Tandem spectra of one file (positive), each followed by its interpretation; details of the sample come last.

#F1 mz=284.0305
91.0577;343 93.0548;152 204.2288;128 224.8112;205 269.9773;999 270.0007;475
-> Reads as inorganic or metal-containing ion. This scan alone may not settle the call. Estimated probability 0.63. Retention time: 9.7 min.

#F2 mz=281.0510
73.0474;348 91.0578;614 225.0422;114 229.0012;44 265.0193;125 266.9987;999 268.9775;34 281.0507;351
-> Reads as siloxane background ion. Estimated probability 0.95. Retention time: 9.7 min.

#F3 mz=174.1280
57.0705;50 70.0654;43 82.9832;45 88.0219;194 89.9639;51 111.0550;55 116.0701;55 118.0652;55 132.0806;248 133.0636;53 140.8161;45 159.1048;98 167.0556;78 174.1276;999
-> C12H16N+; most likely C12H15N as [M+H]+. No structure assigned. Retention time: 9.6 min.

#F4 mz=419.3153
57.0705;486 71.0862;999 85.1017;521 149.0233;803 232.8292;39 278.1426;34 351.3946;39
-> C26H43O4+; most likely C26H42O4 as [M+H]+. No structure assigned. Class: Benzene and substituted derivatives. Estimated probability 0.98. Retention time: 9.7 min.
Chance of each structure for C26H42O4 [M+H]+: Diisononyl phthalate, CC(C)CCCCCCOC(=O)c1ccccc1C(=O)OCCCCCCC(C)C, p=0.30; Bis(3,5,5-trimethylhexyl) phthalate, CC(CCOC(=O)c1ccccc1C(=O)OCCC(C)CC(C)(C)C)CC(C)(C)C, p=0.05; bis(2,4-dimethylheptyl) benzene-1,2-dicarboxylate, CCCC(C)CC(C)COC(=O)c1ccccc1C(=O)OCC(C)CC(C)CCC, p=0.03; something else, p=0.62
Peaks: 57.0705 = C4H9+; 71.0862 = C5H11+; 85.1017 = C6H13+; 149.0233 = C8H5O3+

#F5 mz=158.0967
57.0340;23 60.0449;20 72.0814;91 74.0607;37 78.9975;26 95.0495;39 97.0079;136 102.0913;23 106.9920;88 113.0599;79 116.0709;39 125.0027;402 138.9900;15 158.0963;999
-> Ion formula probably C11H12N+. May be an in-source fragment. Retention time: 9.7 min.

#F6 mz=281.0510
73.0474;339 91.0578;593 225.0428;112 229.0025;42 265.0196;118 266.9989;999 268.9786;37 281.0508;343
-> Reads as siloxane background ion. Estimated probability 0.95. Retention time: 9.6 min.

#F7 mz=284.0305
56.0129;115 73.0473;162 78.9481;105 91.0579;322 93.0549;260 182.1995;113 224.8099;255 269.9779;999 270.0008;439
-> Reads as inorganic or metal-containing ion. This scan alone may not settle the call. Estimated probability 0.78. Retention time: 9.6 min.

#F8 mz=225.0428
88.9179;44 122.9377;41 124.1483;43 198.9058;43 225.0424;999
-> Reads as inorganic or metal-containing ion. Estimated probability 0.65. Retention time: 9.6 min.

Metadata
Organism: Bacillus subtilis
Mass spectrometer: Q Exactive HF
Preparation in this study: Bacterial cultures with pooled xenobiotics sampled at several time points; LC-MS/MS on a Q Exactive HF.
Sample: time: time point 7; method: Q Exactive HF
Dataset: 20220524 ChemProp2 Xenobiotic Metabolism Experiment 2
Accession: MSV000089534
